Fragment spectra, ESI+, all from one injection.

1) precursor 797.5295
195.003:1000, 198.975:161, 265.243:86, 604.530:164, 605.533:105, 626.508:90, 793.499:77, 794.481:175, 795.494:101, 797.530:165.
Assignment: Tentative composition C42H79NaO10P+. RT = 9.2 min

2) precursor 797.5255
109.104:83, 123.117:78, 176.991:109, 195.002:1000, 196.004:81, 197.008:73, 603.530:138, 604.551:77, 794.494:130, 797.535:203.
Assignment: Tentative composition C42H79NaO10P+. RT = 9.3 min.
Peaks: 797.535: C42H79NaO10P+ (precursor) | 195.002: C3H9NaO6P+ | 123.117: C9H15+

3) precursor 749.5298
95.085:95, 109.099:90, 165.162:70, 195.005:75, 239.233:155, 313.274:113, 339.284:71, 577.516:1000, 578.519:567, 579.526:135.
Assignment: Tentative composition C40H78O10P+. RT = 9.4 min.
Peaks: 313.274: C19H37O3+ | 195.005: C5H8O6P+ | 165.162: C12H21+ | 95.085: C7H11+

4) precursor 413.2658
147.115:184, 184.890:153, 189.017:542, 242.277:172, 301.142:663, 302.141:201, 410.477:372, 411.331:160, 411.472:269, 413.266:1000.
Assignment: Tentative composition C24H38NaO4+. RT = 9.4 min

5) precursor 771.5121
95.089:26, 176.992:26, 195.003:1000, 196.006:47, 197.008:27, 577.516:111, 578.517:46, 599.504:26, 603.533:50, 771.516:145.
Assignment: Likely formula C40H77O10P ([M+Na]+, ion C40H77NaO10P+). Confidence 0.88. RT = 9.5 min.
Peaks: 771.516: C40H77NaO10P+ (precursor) | 195.003: C3H9NaO6P+

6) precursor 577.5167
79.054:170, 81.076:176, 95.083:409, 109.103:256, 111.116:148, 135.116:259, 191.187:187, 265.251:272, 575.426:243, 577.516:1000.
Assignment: Tentative composition C37H69O4+. A better scan would help confirm this. Some main peaks are unassigned, so the spectrum may be mixed. RT = 9.6 min

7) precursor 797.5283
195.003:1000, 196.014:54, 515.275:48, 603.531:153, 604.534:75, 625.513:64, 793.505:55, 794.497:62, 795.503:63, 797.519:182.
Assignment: Likely formula C42H79O10P ([M+Na]+, ion C42H79NaO10P+). Confidence 0.82. RT = 9.7 min.
Peaks: 195.003: C3H9NaO6P+

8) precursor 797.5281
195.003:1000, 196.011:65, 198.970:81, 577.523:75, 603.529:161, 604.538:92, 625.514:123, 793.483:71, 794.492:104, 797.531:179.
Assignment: Tentative composition C42H79NaO10P+. RT = 9.7 min.
Peaks: 797.531: C42H79NaO10P+ (precursor) | 195.003: C3H9NaO6P+

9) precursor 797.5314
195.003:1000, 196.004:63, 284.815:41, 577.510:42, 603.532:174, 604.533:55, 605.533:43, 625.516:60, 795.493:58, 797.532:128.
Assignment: Tentative composition C42H79NaO10P+. RT = 9.8 min.
Peaks: 797.532: C42H79NaO10P+ (precursor) | 195.003: C3H9NaO6P+

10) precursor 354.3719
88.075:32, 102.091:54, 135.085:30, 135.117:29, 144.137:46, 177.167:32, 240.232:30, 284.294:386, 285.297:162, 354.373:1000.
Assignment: Likely formula C23H47NO ([M+H]+, ion C23H48NO+). Confidence 0.84. RT = 9.8 min.
Peaks: 354.373: C23H48NO+ (precursor) | 284.294: C18H38NO+ | 240.232: C15H30NO+ | 144.137: C8H18NO+ | 135.117: C10H15+ | 102.091: C5H12NO+ | 88.075: C4H10NO+
Structure candidates for C23H47NO [M+H]+, most likely first: N-(3-methylbutyl)octadecanamide, CCCCCCCCCCCCCCCCCC(=O)NCCC(C)C (0.09) | amylamine-C18:0, CCCCCCCCCCCCCCCCCC(=O)NCCCCC (0.08) | not listed (0.83)

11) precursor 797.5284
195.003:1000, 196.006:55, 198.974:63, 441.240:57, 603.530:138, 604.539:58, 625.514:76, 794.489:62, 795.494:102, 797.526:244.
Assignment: Tentative composition C42H79NaO10P+. RT = 9.8 min.
Peaks: 797.526: C42H79NaO10P+ (precursor) | 195.003: C3H9NaO6P+

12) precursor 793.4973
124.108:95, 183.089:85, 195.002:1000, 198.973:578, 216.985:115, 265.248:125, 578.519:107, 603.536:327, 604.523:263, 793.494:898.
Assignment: Tentative composition C42H75NaO10P+. RT = 9.8 min.
Peaks: 793.494: C42H75NaO10P+ (precursor) | 265.248: C16H34NaO+ | 216.985: C5H7NaO6P+ | 195.002: C3H9NaO6P+

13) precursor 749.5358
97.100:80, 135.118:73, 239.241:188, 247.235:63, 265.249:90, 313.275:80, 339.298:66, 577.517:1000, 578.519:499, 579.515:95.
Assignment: Likely formula C40H77O10P ([M+H]+, ion C40H78O10P+). Confidence 0.90. RT = 9.9 min.
Peaks: 579.515: C33H72O5P+ | 313.275: C19H37O3+ | 135.118: C10H15+ | 97.100: C7H13+

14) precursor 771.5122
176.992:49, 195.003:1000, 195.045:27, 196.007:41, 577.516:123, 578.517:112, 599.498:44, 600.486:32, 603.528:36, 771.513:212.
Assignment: Likely formula C40H77O10P ([M+Na]+, ion C40H77NaO10P+). Confidence 0.86. RT = 10.0 min.
Peaks: 771.513: C40H77NaO10P+ (precursor) | 195.003: C3H9NaO6P+ | 176.992: C3H7NaO5P+

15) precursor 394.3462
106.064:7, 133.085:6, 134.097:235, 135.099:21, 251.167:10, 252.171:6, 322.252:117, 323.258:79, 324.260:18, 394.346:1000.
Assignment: Likely DODPA, CC(C)(C)CC(C)(C)c1ccc(Nc2ccc(C(C)(C)CC(C)(C)C)cc2)cc1 (C28H43N, [M+H]+). Confidence 0.71. RT = 10.1 min.
Peaks: 394.346: C28H44N+ (precursor) | 322.252: C23H32N+ from *C(C)(C)c1ccc(Nc2ccc(C(C)(C)CC(C)(C)C)cc2)cc1 | 134.097: C9H12N+
Structure candidates for C28H43N [M+H]+, most likely first: DODPA, CC(C)(C)CC(C)(C)c1ccc(Nc2ccc(C(C)(C)CC(C)(C)C)cc2)cc1 (0.71) | CCCCCC(C)(C)c1ccc(Nc2ccc(C(C)(C)CCCCC)cc2)cc1 (0.12) | CCC(C)(C)C(C)(C)c1ccc(Nc2ccc(C(C)(C)C(C)(C)CC)cc2)cc1 (0.04) | not listed (0.13)

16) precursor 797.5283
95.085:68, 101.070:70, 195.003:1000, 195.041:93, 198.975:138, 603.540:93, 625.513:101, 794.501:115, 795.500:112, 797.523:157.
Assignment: Likely formula C42H79O10P ([M+Na]+, ion C42H79NaO10P+). Confidence 0.75. RT = 10.4 min.
Peaks: 797.523: C42H79NaO10P+ (precursor) | 603.540: C39H71O4+ | 198.975: C5H5NaO5P+ | 195.003: C3H9NaO6P+ | 95.085: C7H11+

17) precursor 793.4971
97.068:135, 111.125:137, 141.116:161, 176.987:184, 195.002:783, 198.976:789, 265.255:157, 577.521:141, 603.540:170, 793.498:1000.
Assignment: Tentative composition C42H75NaO10P+. RT = 10.4 min.
Peaks: 793.498: C42H75NaO10P+ (precursor) | 603.540: C39H71O4+ | 265.255: C18H33O+ | 198.976: C5H5NaO5P+ | 195.002: C3H9NaO6P+

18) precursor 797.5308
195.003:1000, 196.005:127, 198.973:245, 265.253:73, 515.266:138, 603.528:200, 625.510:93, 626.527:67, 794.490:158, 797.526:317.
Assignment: Likely formula C42H79O10P ([M+Na]+, ion C42H79NaO10P+). Likely class: Glycerophospholipids. Confidence 0.88. RT = 10.4 min.
Peaks: 797.526: C42H79NaO10P+ (precursor) | 195.003: C3H9NaO6P+

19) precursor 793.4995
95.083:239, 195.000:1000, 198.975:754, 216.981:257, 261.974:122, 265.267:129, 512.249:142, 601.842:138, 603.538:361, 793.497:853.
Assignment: Tentative composition C42H75NaO10P+. RT = 10.4 min.
Peaks: 793.497: C42H75NaO10P+ (precursor) | 198.975: C5H5NaO5P+

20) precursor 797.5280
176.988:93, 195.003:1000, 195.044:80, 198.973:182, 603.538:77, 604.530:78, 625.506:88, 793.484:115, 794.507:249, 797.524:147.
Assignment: Likely formula C42H79O10P ([M+Na]+, ion C42H79NaO10P+). Confidence 0.75. RT = 10.4 min

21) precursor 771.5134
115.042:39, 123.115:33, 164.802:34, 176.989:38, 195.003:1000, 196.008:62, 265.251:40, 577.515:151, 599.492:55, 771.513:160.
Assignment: Likely formula C40H77O10P ([M+Na]+, ion C40H77NaO10P+). Confidence 0.83. RT = 10.5 min

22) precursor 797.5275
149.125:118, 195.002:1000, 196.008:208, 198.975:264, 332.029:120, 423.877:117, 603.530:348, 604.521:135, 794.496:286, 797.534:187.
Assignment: Likely formula C42H79O10P ([M+Na]+, ion C42H79NaO10P+). A better scan would help confirm this. Confidence 0.74. RT = 10.8 min.
Peaks: 198.975: C5H5NaO5P+ | 195.002: C3H9NaO6P+

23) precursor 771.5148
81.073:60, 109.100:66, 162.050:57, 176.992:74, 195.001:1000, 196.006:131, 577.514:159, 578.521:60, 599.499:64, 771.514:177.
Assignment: Tentative composition C40H77NaO10P+. RT = 11.1 min.
Peaks: 771.514: C40H77NaO10P+ (precursor) | 176.992: C3H7NaO5P+

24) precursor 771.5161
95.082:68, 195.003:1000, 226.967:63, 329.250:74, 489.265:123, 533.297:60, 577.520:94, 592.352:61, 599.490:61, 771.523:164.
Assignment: Likely formula C40H77O10P ([M+Na]+, ion C40H77NaO10P+). Confidence 0.75. RT = 11.2 min.
Peaks: 771.523: C40H77NaO10P+ (precursor) | 329.250: C22H33O2+ | 195.003: C3H9NaO6P+

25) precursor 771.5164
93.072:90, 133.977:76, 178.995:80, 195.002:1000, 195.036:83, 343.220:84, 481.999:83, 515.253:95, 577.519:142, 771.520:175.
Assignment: Likely formula C40H77O10P ([M+Na]+, ion C40H77NaO10P+). Confidence 0.75. RT = 11.3 min.
Peaks: 771.520: C40H77NaO10P+ (precursor) | 195.002: C3H9NaO6P+

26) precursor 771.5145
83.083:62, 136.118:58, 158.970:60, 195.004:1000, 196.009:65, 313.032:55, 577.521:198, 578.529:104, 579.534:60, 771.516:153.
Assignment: Likely formula C40H77O10P ([M+Na]+, ion C40H77NaO10P+). Confidence 0.78. RT = 11.3 min

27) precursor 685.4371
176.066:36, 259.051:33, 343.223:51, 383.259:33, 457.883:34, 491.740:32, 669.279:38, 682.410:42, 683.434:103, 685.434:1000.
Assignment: Tentative composition C42H63NaO4P+. Another ion of the same compound would help confirm this. RT = 11.5 min

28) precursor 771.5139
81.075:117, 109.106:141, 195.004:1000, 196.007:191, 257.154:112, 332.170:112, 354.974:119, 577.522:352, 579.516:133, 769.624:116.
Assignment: Tentative composition C40H77NaO10P+. RT = 11.9 min

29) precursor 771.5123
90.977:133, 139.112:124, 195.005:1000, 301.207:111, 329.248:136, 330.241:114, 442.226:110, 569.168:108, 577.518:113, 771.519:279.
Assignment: Likely formula C40H77O10P ([M+Na]+, ion C40H77NaO10P+). A better scan would help confirm this. Confidence 0.74. RT = 13.7 min.
Peaks: 771.519: C40H77NaO10P+ (precursor) | 139.112: C9H15O+

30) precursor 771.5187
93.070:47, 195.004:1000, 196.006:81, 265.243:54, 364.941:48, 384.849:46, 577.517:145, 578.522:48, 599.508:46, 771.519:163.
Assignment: Tentative composition C40H77NaO10P+. Likely class: Glycerophospholipids. Confidence 0.58. RT = 14.0 min.
Peaks: 771.519: C40H77NaO10P+ (precursor) | 93.070: C7H9+

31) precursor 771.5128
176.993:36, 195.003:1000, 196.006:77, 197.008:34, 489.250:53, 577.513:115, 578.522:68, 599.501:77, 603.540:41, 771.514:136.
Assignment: Likely formula C40H77O10P ([M+Na]+, ion C40H77NaO10P+). Likely class: Glycerophospholipids. Confidence 0.85. RT = 14.0 min.
Peaks: 771.514: C40H77NaO10P+ (precursor) | 195.003: C3H9NaO6P+

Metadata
Source given for the study: environmental samples
MS platform: maXis
Preparation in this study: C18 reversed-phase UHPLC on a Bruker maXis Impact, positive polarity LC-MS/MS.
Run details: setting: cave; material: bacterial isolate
Project: Cave Bacteria Metabolic Profiling
